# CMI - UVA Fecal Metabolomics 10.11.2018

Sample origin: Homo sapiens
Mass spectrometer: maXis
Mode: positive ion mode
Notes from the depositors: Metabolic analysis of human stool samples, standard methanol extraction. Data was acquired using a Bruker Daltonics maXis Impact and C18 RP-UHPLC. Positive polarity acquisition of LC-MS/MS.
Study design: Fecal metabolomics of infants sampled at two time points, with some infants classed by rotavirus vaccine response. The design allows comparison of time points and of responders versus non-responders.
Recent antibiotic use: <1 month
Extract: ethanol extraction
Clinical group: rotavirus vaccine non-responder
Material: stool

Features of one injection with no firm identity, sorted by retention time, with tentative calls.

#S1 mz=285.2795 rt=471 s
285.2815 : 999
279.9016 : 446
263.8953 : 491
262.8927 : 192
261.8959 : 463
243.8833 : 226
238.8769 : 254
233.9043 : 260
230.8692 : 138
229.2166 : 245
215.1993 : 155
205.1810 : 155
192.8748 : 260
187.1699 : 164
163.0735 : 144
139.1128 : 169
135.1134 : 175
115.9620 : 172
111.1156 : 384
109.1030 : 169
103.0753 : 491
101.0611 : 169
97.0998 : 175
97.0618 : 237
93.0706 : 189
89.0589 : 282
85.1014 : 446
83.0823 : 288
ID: Precursor loses C4H8 to 229.2166. By mass alone: 103.0753 C5H11O2+, 85.1014 C6H13+. No formula scored well. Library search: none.

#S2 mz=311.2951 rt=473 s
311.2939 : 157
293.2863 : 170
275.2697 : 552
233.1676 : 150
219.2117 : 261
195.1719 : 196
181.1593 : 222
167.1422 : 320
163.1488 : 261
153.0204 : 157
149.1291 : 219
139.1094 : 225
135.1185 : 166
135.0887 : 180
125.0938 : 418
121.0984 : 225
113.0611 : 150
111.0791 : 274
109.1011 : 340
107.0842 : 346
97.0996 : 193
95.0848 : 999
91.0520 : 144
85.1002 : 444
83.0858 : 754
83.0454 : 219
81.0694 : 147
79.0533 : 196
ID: Ion formula C20H39O2+; adduct and structure open.

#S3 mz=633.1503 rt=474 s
633.1521 : 999 = C33H31Cl2N4O3S+ (precursor)
631.4602 : 45
617.2942 : 44
461.3968 : 61
432.0754 : 41 = C20H18Cl2N4O3+•
414.2999 : 80
373.1028 : 137
365.3395 : 46
361.0295 : 44
358.0660 : 56 = C19H17ClNO2S+
357.0687 : 72
337.1204 : 59
317.1848 : 58
300.0676 : 61
299.0581 : 43 = C16H12ClN2O2+
287.0094 : 63 = C10H9Cl2N4O2+
285.1314 : 42 = C18H21OS+
283.0422 : 48
265.0153 : 54 = C7H10ClN4O3S+
229.7371 : 52
228.0475 : 52 = C13H10NOS+
227.0296 : 41 = C11H12ClOS+
225.0636 : 127
225.0445 : 111
224.0680 : 78
165.0914 : 54 = C10H13O2+
153.1191 : 40
119.0837 : 44
ID: Tentative composition C33H31Cl2N4O3S+. A better scan would help confirm this.

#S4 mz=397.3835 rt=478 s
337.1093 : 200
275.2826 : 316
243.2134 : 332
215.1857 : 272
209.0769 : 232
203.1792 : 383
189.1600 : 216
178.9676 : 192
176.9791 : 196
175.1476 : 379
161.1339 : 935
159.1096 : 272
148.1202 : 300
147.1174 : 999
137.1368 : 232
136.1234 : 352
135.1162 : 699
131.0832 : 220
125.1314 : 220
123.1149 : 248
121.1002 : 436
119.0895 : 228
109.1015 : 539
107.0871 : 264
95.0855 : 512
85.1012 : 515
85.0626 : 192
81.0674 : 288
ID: By mass alone: 147.1174 C11H15+, 109.1015 C8H13+, 95.0855 C7H11+, 85.1012 C6H13+. No formula scored well. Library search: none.

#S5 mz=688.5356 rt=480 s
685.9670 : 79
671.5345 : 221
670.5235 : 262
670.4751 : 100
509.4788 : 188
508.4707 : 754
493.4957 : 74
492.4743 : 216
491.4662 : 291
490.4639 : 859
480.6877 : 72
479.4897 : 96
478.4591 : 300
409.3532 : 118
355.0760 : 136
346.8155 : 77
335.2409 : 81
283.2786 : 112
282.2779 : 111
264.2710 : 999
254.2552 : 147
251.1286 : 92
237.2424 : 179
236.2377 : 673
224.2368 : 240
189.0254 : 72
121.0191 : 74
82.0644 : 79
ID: Tentative composition C38H74NO9+.

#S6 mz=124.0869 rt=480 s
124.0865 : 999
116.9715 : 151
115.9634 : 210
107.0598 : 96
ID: Reads as inorganic or metal-containing ion.

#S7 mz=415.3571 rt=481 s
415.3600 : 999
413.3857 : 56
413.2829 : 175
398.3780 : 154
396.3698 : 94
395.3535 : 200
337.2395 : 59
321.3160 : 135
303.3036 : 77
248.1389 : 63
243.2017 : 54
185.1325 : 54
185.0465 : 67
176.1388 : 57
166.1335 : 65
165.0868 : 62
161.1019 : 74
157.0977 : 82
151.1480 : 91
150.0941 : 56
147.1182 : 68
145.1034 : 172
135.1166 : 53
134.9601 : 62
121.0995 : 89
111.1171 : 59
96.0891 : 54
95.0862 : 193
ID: By mass alone: 166.1335 C9H16N3+, 157.0977 C7H13N2O2+, 151.1480 C11H19+, 135.1166 C10H15+, 111.1171 C8H15+. No formula scored well. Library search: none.

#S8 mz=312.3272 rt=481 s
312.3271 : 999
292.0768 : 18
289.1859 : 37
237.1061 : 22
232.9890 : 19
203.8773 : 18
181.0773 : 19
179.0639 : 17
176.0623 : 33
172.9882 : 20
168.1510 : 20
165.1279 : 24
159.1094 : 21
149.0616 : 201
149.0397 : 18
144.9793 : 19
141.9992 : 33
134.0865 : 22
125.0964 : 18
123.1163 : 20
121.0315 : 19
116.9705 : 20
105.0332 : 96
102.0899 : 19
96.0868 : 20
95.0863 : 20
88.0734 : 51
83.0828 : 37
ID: Tentative composition C20H42NO+. A better scan would help confirm this.

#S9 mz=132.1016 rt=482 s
126.9663 : 47
118.0196 : 72
116.9701 : 49
115.9655 : 39
114.9485 : 68
106.0153 : 86
98.0006 : 45
97.0095 : 68
86.0958 : 999 = C5H12N+ (loss of CH2O2)
86.0669 : 80
ID: Likely formula C6H13NO2 ([M+H]+, ion C6H14NO2+). A better scan would help confirm this.
Ranked candidates for C6H13NO2 [M+H]+: Leucine, CC(C)CC(N)C(=O)O 38%; Isoleucine, CCC(C)C(N)C(=O)O 5%; something else 57%

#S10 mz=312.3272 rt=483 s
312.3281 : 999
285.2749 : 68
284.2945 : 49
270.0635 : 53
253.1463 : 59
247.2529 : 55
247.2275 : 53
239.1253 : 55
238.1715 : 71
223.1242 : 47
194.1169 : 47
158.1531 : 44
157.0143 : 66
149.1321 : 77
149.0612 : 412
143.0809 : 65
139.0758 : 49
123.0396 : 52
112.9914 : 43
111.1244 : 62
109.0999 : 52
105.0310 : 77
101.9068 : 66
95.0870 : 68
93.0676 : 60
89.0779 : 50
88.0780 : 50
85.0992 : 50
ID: Precursor loses C2H4 to 284.2945. No formula scored well. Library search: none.

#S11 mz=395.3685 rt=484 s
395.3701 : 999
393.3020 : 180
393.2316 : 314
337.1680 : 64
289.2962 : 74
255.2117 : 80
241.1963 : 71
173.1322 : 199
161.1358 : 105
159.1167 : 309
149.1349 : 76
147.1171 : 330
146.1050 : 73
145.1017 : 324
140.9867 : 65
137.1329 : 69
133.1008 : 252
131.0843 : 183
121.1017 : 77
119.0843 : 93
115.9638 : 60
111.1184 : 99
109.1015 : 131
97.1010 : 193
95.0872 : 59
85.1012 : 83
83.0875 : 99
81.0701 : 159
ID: By mass alone: 173.1322 C13H17+, 159.1167 C12H15+, 147.1171 C11H15+, 145.1017 C11H13+, 137.1329 C10H17+, 133.1008 C10H13+, 121.1017 C9H13+, 109.1015 C8H13+, 97.1010 C7H13+, 85.1012 C6H13+, 81.0701 C6H9+. No formula scored well. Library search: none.

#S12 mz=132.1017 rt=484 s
132.0993 : 177
117.9577 : 42
115.9655 : 62
98.0071 : 78
97.0108 : 76
92.9478 : 54
86.0959 : 999 = C5H12N+ (loss of CH2O2)
79.9957 : 68
75.9493 : 50
ID: Likely formula C6H13NO2 ([M+H]+, ion C6H14NO2+). A better scan would help confirm this.
Ranked candidates for C6H13NO2 [M+H]+: Leucine, CC(C)CC(N)C(=O)O 43%; Isoleucine, CCC(C)C(N)C(=O)O 6%; something else 51%

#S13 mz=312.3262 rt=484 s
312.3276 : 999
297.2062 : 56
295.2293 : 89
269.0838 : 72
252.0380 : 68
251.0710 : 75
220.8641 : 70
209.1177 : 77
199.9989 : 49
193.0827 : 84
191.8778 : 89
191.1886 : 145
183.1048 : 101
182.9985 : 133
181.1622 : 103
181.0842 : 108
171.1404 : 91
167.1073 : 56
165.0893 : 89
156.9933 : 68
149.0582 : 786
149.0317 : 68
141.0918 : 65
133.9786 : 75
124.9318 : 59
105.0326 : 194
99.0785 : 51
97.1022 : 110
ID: Tentative composition C20H42NO+. A better scan would help confirm this.

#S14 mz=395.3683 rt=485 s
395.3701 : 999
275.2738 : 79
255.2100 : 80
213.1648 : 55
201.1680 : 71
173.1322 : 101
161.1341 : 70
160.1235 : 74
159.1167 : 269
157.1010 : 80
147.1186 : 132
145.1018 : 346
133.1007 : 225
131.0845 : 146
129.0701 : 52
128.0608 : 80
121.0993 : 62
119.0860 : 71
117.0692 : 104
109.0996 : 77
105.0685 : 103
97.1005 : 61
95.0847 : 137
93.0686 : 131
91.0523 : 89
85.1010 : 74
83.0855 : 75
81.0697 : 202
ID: By mass alone: 173.1322 C13H17+, 159.1167 C12H15+, 157.1010 C12H13+, 133.1007 C10H13+, 129.0701 C10H9+, 119.0860 C9H11+, 85.1010 C6H13+, 83.0855 C6H11+, 81.0697 C6H9+. No formula scored well. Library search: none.

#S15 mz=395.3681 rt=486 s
395.3686 : 999 = C29H47+ (precursor)
289.2884 : 62 = C21H37+
255.2099 : 107 = C19H27+
199.1480 : 70 = C15H19+
173.1333 : 54 = C13H17+
161.1336 : 104
159.1163 : 245 = C12H15+
157.1028 : 99
149.1339 : 54
147.1176 : 114 = C11H15+
145.1016 : 311 = C11H13+
143.0859 : 93 = C11H11+
135.1184 : 56
133.1014 : 108 = C10H13+
131.0855 : 137 = C10H11+
123.1169 : 86 = C9H15+
121.1011 : 104 = C9H13+
119.0861 : 54 = C9H11+
117.0688 : 70
111.1184 : 58
109.1008 : 99 = C8H13+
105.0697 : 91 = C8H9+
95.0852 : 113 = C7H11+
93.0683 : 87
91.0530 : 104
85.1001 : 56
83.0841 : 109
81.0690 : 278 = C6H9+
ID: Tentative composition C29H47+.
Ranked candidates: Ikshusterol, CCC(CCC(C)C1CCC2C3C(O)C=C4CC(O)CCC4(C)C3CCC12C)C(C)C as [M+H-2H2O]+ 19%; Stigmast-4-ene-3,6-diol, CCC(CCC(C)C1CCC2C3CC(O)C4=CC(O)CCC4(C)C3CCC12C)C(C)C as [M+H-2H2O]+ 4%; CCC(CCC(C)C1CCC2C3C=CC4=CC=CCC4(C)C3CCC12C)C(C)C as [M+H]+ 4%; something else 73%

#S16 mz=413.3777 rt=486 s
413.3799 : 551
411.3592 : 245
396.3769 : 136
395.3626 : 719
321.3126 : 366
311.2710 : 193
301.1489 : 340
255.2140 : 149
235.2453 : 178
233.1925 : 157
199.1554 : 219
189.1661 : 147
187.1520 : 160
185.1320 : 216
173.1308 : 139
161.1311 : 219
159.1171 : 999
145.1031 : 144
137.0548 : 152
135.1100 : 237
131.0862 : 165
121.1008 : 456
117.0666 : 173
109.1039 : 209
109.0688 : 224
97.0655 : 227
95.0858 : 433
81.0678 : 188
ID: Tentative composition C29H49O+.

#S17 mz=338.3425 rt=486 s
338.3433 : 999 = C22H44NO+ (precursor)
321.3169 : 343
303.3058 : 193
240.2313 : 47 = C15H30NO+ (loss of C7H14)
198.1856 : 53 = C12H24NO+
184.1690 : 49 = C11H22NO+
170.1552 : 58
163.1473 : 59 = C12H19+
156.1378 : 90 = C9H18NO+
149.1334 : 87 = C11H17+
142.1220 : 56 = C8H16NO+
139.1138 : 62
135.1169 : 90 = C10H15+
128.1080 : 61 = C7H14NO+
125.1324 : 62 = C9H17+
125.0965 : 81 = C8H13O+
123.1166 : 83 = C9H15+
121.1012 : 66 = C9H13+
114.0923 : 110 = C6H12NO+
111.1168 : 113 = C8H15+
109.1011 : 93 = C8H13+
100.0747 : 66 = C5H10NO+
97.1006 : 169 = C7H13+
97.0636 : 67
95.0857 : 125 = C7H11+
86.0599 : 46 = C4H8NO+
83.0852 : 157 = C6H11+
81.0698 : 73 = C6H9+
ID: A weak lead: FA 22:1 amide, C22H43NO, [M+H]+.

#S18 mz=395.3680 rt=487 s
395.3663 : 999 = C29H47+ (precursor)
255.2106 : 96 = C19H27+
213.1643 : 106 = C16H21+
199.1519 : 85
161.1332 : 171 = C12H17+
160.1186 : 211
159.1183 : 656
157.1043 : 121
147.1163 : 191 = C11H15+
145.1014 : 387 = C11H13+
143.0861 : 98 = C11H11+
137.1318 : 86 = C10H17+
133.1003 : 206 = C10H13+
131.0866 : 263
129.0688 : 115
123.1180 : 186
121.1009 : 115 = C9H13+
117.0706 : 103 = C9H9+
109.1003 : 81 = C8H13+
105.0689 : 115
99.1165 : 126 = C7H15+
97.0996 : 191
95.0848 : 236 = C7H11+
93.0700 : 225 = C7H9+
91.0566 : 118
85.1013 : 81 = C6H13+
83.0848 : 157 = C6H11+
81.0690 : 599 = C6H9+
ID: Ion formula C29H47+; adduct and structure open. A better scan would help confirm this.

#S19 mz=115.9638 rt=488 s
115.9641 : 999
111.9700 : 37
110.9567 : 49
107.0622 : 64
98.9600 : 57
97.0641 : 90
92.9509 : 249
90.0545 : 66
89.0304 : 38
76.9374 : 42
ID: Reads as inorganic or metal-containing ion. A better scan would help confirm this.
